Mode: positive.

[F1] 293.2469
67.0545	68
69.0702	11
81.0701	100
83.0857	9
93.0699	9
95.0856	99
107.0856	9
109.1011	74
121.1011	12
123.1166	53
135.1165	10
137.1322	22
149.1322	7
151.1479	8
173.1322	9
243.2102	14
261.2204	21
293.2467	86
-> Tentatively the lipid FA 18:3 methyl ester (C19H32O2, [M+H]+). (p = 0.58). CE 28.
Peak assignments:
- 293.2467 = precursor
- 261.2204 = C18H29O+
- 243.2102 = C18H27+
- 151.1479 = C11H19+
- 149.1322 = C11H17+
- 137.1322 = C10H17+
- 135.1165 = C10H15+
- 123.1166 = C9H15+
- 121.1011 = C9H13+
- 109.1011 = C8H13+
- 107.0856 = C8H11+
- 95.0856 = C7H11+
- 93.0699 = C7H9+
- 83.0857 = C6H11+
- 81.0701 = C6H9+
- 69.0702 = C5H9+
- 67.0545 = C5H7+

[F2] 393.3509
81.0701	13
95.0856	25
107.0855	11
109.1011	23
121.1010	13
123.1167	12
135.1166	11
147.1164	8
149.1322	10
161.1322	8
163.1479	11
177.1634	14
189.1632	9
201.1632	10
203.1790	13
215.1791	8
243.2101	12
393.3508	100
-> Ion formula probably C29H45+. (p = 0.86). CE 28.
Peak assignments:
- 393.3508 = precursor
- 243.2101 = C18H27+
- 215.1791 = C16H23+
- 203.1790 = C15H23+
- 201.1632 = C15H21+
- 189.1632 = C14H21+
- 177.1634 = C13H21+
- 163.1479 = C12H19+
- 161.1322 = C12H17+
- 149.1322 = C11H17+
- 147.1164 = C11H15+
- 135.1166 = C10H15+
- 123.1167 = C9H15+
- 121.1010 = C9H13+
- 109.1011 = C8H13+
- 107.0855 = C8H11+
- 95.0856 = C7H11+
- 81.0701 = C6H9+

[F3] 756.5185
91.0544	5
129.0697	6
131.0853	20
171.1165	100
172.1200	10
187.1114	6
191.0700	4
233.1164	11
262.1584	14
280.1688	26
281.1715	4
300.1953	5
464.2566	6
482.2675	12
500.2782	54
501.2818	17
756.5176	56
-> Low-mass fragments fit 171.1165 C13H15+, 131.0853 C10H11+, 129.0697 C10H9+. CE 28.

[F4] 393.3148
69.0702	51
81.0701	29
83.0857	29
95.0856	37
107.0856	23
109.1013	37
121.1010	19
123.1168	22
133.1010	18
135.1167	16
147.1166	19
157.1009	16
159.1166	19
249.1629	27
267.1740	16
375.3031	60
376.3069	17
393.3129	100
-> The ion is C28H41O+. (p = 0.97). CE 28.
Peak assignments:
- 393.3129 = precursor
- 267.1740 = C19H23O+
- 249.1629 = C19H21+
- 159.1166 = C12H15+
- 157.1009 = C12H13+
- 147.1166 = C11H15+
- 135.1167 = C10H15+
- 133.1010 = C10H13+
- 123.1168 = C9H15+
- 121.1010 = C9H13+
- 109.1013 = C8H13+
- 107.0856 = C8H11+
- 95.0856 = C7H11+
- 83.0857 = C6H11+
- 81.0701 = C6H9+
- 69.0702 = C5H9+

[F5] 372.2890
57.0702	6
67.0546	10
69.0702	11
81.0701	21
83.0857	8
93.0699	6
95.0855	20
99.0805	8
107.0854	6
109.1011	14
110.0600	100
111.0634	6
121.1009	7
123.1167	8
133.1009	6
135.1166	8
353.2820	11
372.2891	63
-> Ion C24H38NO2+, likely [M+H]+ of C24H37NO2; structure open. (p = 0.82). CE 28.
Peak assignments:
- 372.2891 = precursor
- 135.1166 = C10H15+
- 133.1009 = C10H13+
- 123.1167 = C9H15+
- 121.1009 = C9H13+
- 110.0600 = C6H8NO+
- 109.1011 = C8H13+
- 107.0854 = C8H11+
- 99.0805 = C6H11O+
- 95.0855 = C7H11+
- 93.0699 = C7H9+
- 83.0857 = C6H11+
- 81.0701 = C6H9+
- 69.0702 = C5H9+
- 67.0546 = C5H7+
- 57.0702 = C4H9+

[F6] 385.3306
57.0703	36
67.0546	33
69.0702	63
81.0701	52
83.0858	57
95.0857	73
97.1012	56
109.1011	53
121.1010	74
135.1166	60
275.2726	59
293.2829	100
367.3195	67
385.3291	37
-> Ion C23H45O4+, likely [M+H]+ of C23H44O4; structure open. (p = 0.90). CE 28.
Peak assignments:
- 385.3291 = precursor
- 367.3195 = C23H43O3+
- 293.2829 = C20H37O+
- 275.2726 = C20H35+
- 135.1166 = C10H15+
- 121.1010 = C9H13+
- 109.1011 = C8H13+
- 97.1012 = C7H13+
- 95.0857 = C7H11+
- 83.0858 = C6H11+
- 81.0701 = C6H9+
- 69.0702 = C5H9+
- 67.0546 = C5H7+
- 57.0703 = C4H9+

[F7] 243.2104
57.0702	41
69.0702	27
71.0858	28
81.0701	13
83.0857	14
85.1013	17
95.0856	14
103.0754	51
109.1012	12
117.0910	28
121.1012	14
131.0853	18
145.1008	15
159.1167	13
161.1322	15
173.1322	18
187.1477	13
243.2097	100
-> Ion formula probably C18H27+. (p = 0.55). CE 28.
Peak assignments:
- 243.2097 = precursor
- 187.1477 = C14H19+
- 173.1322 = C13H17+
- 161.1322 = C12H17+
- 159.1167 = C12H15+
- 145.1008 = C11H13+
- 131.0853 = C10H11+
- 121.1012 = C9H13+
- 109.1012 = C8H13+
- 95.0856 = C7H11+
- 85.1013 = C6H13+
- 83.0857 = C6H11+
- 81.0701 = C6H9+
- 71.0858 = C5H11+
- 69.0702 = C5H9+
- 57.0702 = C4H9+

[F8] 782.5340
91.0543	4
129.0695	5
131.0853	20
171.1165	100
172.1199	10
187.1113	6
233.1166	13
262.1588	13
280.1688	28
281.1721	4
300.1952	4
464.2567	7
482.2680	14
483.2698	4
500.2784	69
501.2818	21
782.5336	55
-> Low-mass fragments fit 171.1165 C13H15+, 131.0853 C10H11+, 129.0695 C10H9+. CE 28.

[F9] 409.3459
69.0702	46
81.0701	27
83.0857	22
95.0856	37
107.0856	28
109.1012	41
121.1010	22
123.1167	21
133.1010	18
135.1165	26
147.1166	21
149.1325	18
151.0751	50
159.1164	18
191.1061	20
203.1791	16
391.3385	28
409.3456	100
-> The ion is C29H45O+. (p = 1.00). CE 28.
Peak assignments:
- 409.3456 = precursor
- 203.1791 = C15H23+
- 159.1164 = C12H15+
- 149.1325 = C11H17+
- 147.1166 = C11H15+
- 135.1165 = C10H15+
- 133.1010 = C10H13+
- 123.1167 = C9H15+
- 121.1010 = C9H13+
- 109.1012 = C8H13+
- 107.0856 = C8H11+
- 95.0856 = C7H11+
- 83.0857 = C6H11+
- 81.0701 = C6H9+
- 69.0702 = C5H9+

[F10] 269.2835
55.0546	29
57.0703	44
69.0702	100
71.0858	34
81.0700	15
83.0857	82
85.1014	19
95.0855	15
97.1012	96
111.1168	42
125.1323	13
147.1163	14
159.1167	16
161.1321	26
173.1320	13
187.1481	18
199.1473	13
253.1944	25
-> Tentatively the lipid FOH 18:1 (C18H36O, [M+H]+). (p = 0.56). CE 28.
Peak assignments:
- 125.1323 = C9H17+
- 111.1168 = C8H15+
- 97.1012 = C7H13+
- 95.0855 = C7H11+
- 85.1014 = C6H13+
- 83.0857 = C6H11+
- 81.0700 = C6H9+
- 71.0858 = C5H11+
- 69.0702 = C5H9+
- 57.0703 = C4H9+
- 55.0546 = C4H7+

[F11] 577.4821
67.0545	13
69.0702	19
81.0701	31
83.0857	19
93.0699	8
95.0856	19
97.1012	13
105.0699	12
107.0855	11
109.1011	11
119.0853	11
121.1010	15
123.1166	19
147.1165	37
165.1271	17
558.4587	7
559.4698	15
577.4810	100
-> Ion formula probably C36H65O5+. This spectrum alone may not be enough to confirm it. (p = 0.76). CE 28.
Peak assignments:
- 577.4810 = precursor
- 165.1271 = C11H17O+
- 147.1165 = C11H15+
- 123.1166 = C9H15+
- 121.1010 = C9H13+
- 119.0853 = C9H11+
- 109.1011 = C8H13+
- 107.0855 = C8H11+
- 105.0699 = C8H9+
- 97.1012 = C7H13+
- 95.0856 = C7H11+
- 93.0699 = C7H9+
- 83.0857 = C6H11+
- 81.0701 = C6H9+
- 69.0702 = C5H9+
- 67.0545 = C5H7+

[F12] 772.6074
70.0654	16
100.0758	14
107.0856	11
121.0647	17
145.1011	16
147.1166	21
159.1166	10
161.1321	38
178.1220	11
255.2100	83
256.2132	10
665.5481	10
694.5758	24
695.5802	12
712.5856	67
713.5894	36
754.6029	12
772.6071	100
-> Mass differences fit C2H4O2 to 712.5856. Low-mass fragments fit 161.1321 C12H17+, 159.1166 C12H15+, 147.1166 C11H15+, 145.1011 C11H13+, 121.0647 C8H9O+, 107.0856 C8H11+, 100.0758 C5H10NO+, 70.0654 C4H8N+. CE 28.

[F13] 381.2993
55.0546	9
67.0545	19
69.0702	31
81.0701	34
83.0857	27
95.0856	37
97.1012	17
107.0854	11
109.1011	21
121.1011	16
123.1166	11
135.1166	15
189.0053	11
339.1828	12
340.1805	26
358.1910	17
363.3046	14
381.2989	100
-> Ion formula probably C23H41O4+. CE 28.
Peak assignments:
- 381.2989 = precursor
- 135.1166 = C10H15+
- 123.1166 = C9H15+
- 121.1011 = C9H13+
- 109.1011 = C8H13+
- 107.0854 = C8H11+
- 97.1012 = C7H13+
- 95.0856 = C7H11+
- 83.0857 = C6H11+
- 81.0701 = C6H9+
- 69.0702 = C5H9+
- 67.0545 = C5H7+
- 55.0546 = C4H7+

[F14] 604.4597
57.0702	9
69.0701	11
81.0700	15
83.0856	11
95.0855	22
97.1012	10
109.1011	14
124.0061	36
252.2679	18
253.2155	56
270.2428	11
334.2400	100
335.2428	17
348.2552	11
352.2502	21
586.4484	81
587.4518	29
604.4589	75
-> Ion C33H66NO6S+, likely [M+H]+ of C33H65NO6S; structure open. Likely class: Fatty Acyls. (p = 0.81). CE 28.
Peak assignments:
- 604.4589 = precursor
- 586.4484 = C33H64NO5S+
- 334.2400 = C17H36NO3S+
- 270.2428 = C16H32NO2+
- 253.2155 = C16H29O2+
- 252.2679 = C17H34N+
- 124.0061 = C2H6NO3S+
- 109.1011 = C8H13+
- 97.1012 = C7H13+
- 95.0855 = C7H11+
- 83.0856 = C6H11+
- 81.0700 = C6H9+
- 69.0701 = C5H9+
- 57.0702 = C4H9+

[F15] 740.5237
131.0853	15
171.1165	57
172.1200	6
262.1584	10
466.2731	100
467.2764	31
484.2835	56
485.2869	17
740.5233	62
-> Low-mass fragments fit 171.1165 C13H15+, 131.0853 C10H11+. CE 28.
